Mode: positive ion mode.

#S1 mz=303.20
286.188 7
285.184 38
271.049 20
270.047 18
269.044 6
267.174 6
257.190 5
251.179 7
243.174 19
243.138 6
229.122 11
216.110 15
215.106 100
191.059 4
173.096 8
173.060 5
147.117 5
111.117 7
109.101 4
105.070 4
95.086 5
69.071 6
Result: Probably not a sample metabolite as such: calcium adduct ion, CaC16H29N3+. (p = 0.53). Retention 46.7 min.

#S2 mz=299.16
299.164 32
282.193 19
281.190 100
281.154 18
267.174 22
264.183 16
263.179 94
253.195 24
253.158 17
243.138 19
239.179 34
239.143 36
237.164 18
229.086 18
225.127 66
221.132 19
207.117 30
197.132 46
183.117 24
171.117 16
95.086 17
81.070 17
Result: Low-mass fragments fit 171.117 C13H15+. Retention 46.7 min.

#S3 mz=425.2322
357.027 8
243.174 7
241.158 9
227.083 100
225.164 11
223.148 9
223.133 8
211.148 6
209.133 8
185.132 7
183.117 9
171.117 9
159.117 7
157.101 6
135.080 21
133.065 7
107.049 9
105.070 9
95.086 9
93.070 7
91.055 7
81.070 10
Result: Low-mass fragments fit 171.117 C13H15+, 159.117 C12H15+, 157.101 C12H13+, 135.080 C9H11O+, 107.049 C7H7O+, 105.070 C8H9+, 95.086 C7H11+. Retention 46.7 min.

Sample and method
Species: Aspergillus wentii
Acquired on: Q Exactive
Data set: FAC-MS A terreus
Repository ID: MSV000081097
